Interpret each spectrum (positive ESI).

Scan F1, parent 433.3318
57.0704	540	C4H9+
71.0859	999	C5H11+
85.1014	748	C6H13+
149.0235	708	C8H5O3+
369.1933	36
Interpretation: C27H45O4+; most likely C27H44O4 as [M+H]+. No structure assigned. Likely class: Benzene and substituted derivatives. RT 11.5 min.
Structure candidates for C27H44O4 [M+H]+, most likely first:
  14% CC(C)CCCCCCCOC(=O)c1ccccc1C(=O)OCCCCCCC(C)C
  9% 2-O-decyl 1-O-nonyl benzene-1,2-dicarboxylate, CCCCCCCCCCOC(=O)c1ccccc1C(=O)OCCCCCCCCC
  77% none of these

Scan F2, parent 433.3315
57.0704	550	C4H9+
71.0859	999	C5H11+
85.1014	812	C6H13+
149.0235	668	C8H5O3+
Interpretation: C27H45O4+; most likely C27H44O4 as [M+H]+. No structure assigned. Likely class: Benzene and substituted derivatives. RT 11.7 min.
Structure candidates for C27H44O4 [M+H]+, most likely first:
  14% CC(C)CCCCCCCOC(=O)c1ccccc1C(=O)OCCCCCCC(C)C
  9% 2-O-decyl 1-O-nonyl benzene-1,2-dicarboxylate, CCCCCCCCCCOC(=O)c1ccccc1C(=O)OCCCCCCCCC
  77% none of these

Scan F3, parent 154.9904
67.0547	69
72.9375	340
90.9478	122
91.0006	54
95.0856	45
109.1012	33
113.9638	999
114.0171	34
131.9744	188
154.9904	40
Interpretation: Likely inorganic or metal-containing ion. RT 11.5 min.

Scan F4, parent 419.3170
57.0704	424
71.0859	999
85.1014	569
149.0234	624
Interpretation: Candidate ion formulas, none certain: C26H43O4+ (score 0.60, explains 82%). Under C26H43O4+: fragments: 149.0234 C8H5O3+, 85.1014 C6H13+, 71.0859 C5H11+, 57.0704 C4H9+. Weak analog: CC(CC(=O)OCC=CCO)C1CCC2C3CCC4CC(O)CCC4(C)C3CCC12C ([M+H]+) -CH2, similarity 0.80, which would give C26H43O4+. RT 11.5 min.

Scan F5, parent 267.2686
55.0548	160	C4H7+
57.0704	144	C4H9+
67.0547	195	C5H7+
69.0703	240	C5H9+ (loss of C13H26O)
71.0495	61	C4H7O+ (loss of C14H28)
71.0859	90	C5H11+ (loss of C13H24O)
81.0702	538	C6H9+ (loss of C12H26O)
83.0858	581	C6H11+ (loss of C12H24O)
85.0649	34
85.1014	55	C6H13+ (loss of C12H22O)
95.0857	999	C7H11+ (loss of C11H24O)
97.1013	448	C7H13+ (loss of C11H22O)
109.1013	661	C8H13+ (loss of C10H22O)
111.1169	154	C8H15+ (loss of C10H20O)
123.1170	244	C9H15+ (loss of C9H20O)
137.1326	92	C10H17+ (loss of C8H18O)
151.1485	49	C11H19+ (loss of C7H16O)
165.1643	32
249.2579	139	C18H33+ (loss of H2O)
267.2683	85	precursor
Interpretation: Tentatively the lipid FOH 18:2 (C18H34O, [M+H]+). RT 11.8 min.

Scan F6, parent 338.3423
55.0548	166	C4H7+
57.0704	363	C4H9+
67.0547	150	C5H7+
69.0704	474	C5H9+
71.0860	245	C5H11+
81.0702	391	C6H9+
83.0858	618	C6H11+
85.1014	154	C6H13+
93.0699	111	C7H9+
95.0857	365	C7H11+
97.0650	162	C6H9O+
97.1015	504	C7H13+
100.0758	123	C5H10NO+
107.0856	142	C8H11+
109.1016	249	C8H13+
111.0806	120	C7H11O+
111.1171	236	C8H15+
114.0912	214	C6H12NO+
121.1013	223	C9H13+
123.1171	162	C9H15+
125.1325	113	C9H17+
128.1072	129	C7H14NO+
135.1171	279	C10H15+
149.1329	185	C11H17+ (loss of C11H27NO)
163.1487	97	C12H19+ (loss of C10H25NO)
303.3050	362	C22H39+ (loss of H2O + NH3)
321.3159	433	C22H41O+ (loss of NH3)
338.3421	999	precursor
Interpretation: C22H44NO+; most likely C22H43NO as [M+H]+. No structure assigned. Likely class: Fatty Acyls. RT 11.7 min.

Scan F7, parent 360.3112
63.0874	56
71.0493	62	C4H7O+
74.0968	107	C4H12N+
81.0337	924	C5H5O+
81.0701	154	C6H9+
95.0494	770	C6H7O+
97.0648	80	C6H9O+
99.0441	167	C5H7O2+
109.1013	76	C8H13+
139.0755	999	C8H11O2+
150.0584	117
155.9230	73
260.7688	73
319.2244	884
Interpretation: Tentative composition C20H42NO4+. This ion alone may not settle the call. RT 11.6 min.

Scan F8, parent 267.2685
55.0548	157	C4H7+
57.0705	129	C4H9+
67.0547	192	C5H7+
69.0703	293	C5H9+ (loss of C13H26O)
71.0496	66	C4H7O+ (loss of C14H28)
71.0859	100	C5H11+ (loss of C13H24O)
81.0702	581	C6H9+ (loss of C12H26O)
83.0858	544	C6H11+ (loss of C12H24O)
85.1014	54	C6H13+ (loss of C12H22O)
95.0857	999	C7H11+ (loss of C11H24O)
97.1013	407	C7H13+ (loss of C11H22O)
109.1014	682	C8H13+ (loss of C10H22O)
111.1170	150	C8H15+ (loss of C10H20O)
123.1170	261	C9H15+ (loss of C9H20O)
137.1326	88	C10H17+ (loss of C8H18O)
151.1483	47	C11H19+ (loss of C7H16O)
165.1638	32
249.2580	133	C18H33+ (loss of H2O)
267.2686	79	precursor
Interpretation: Tentatively the lipid FOH 18:2 (C18H34O, [M+H]+). RT 11.6 min.

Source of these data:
MS platform: Q Exactive
Sample: extract: methanol-water 1:1; method: reverse phase C18, positive ESI, Q Exactive; material: Cheese
Data set: Burger ingredients common human diet
Tags: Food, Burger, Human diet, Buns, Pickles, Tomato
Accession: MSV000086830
